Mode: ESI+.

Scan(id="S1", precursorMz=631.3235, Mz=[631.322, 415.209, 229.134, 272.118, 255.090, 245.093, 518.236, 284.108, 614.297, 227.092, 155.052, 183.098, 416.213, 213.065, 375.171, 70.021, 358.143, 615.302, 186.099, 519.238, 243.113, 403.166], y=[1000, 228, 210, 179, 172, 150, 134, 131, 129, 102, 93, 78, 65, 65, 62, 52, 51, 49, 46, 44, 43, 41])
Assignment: Neutral losses: NH3 to 614.297. Eluted at 155 s.

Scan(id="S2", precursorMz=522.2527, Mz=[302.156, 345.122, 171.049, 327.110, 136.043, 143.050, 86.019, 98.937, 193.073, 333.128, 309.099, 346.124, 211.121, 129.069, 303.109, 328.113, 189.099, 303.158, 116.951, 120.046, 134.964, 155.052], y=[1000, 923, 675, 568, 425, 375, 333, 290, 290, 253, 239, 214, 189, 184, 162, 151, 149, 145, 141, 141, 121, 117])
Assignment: Small ions: 129.069 C10H9+. Eluted at 159 s.

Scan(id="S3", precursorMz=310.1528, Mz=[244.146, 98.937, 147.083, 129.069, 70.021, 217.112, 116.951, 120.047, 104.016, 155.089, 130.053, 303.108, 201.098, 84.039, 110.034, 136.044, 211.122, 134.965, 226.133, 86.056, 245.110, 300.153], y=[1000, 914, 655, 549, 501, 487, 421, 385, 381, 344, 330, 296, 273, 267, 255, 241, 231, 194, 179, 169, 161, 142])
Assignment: Small ions: 110.034 C4H4N3O+. Eluted at 161 s.

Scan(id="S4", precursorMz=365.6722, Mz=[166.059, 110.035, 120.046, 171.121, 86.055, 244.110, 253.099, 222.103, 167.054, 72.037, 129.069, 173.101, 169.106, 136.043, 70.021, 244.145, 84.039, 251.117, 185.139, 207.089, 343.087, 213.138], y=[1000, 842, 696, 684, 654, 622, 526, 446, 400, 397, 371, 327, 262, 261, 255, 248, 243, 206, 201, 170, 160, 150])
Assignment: Small ions: 129.069 C10H9+, 110.035 C4H4N3O+. Eluted at 164 s.

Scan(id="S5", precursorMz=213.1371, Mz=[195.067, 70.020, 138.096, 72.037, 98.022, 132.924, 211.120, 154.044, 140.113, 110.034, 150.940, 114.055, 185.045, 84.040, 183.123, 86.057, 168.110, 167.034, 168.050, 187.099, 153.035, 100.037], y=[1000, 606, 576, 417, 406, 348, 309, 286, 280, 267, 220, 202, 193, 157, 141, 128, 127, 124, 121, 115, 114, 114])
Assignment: Unknown. Eluted at 166 s.

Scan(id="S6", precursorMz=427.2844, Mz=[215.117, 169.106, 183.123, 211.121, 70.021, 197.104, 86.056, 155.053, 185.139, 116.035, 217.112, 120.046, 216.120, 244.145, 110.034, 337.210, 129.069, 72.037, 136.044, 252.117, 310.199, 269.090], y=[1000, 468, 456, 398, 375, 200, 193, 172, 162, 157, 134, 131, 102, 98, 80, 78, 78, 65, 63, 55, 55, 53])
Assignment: Small ions: 129.069 C10H9+, 110.034 C4H4N3O+. Eluted at 167 s.

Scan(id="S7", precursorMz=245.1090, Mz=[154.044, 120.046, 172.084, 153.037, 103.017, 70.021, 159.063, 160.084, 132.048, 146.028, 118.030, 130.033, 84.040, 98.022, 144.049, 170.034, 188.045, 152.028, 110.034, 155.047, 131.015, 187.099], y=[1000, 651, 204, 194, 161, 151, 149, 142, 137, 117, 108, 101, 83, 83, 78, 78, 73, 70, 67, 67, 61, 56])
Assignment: Neutral losses: C3H9NO2 to 154.044. Eluted at 168 s.

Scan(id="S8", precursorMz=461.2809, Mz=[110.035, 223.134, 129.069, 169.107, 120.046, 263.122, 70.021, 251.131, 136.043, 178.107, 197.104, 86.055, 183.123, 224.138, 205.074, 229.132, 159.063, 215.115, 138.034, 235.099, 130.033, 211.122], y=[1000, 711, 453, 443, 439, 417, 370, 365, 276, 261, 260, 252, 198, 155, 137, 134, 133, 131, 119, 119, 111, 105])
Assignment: Small ions: 129.069 C10H9+. Eluted at 176 s.

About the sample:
Source: Paenibacillus
MS platform: impact HD
Medium: BHI
Time: 96 h
Treatment: no additive
Material: bacterial culture extract
Study: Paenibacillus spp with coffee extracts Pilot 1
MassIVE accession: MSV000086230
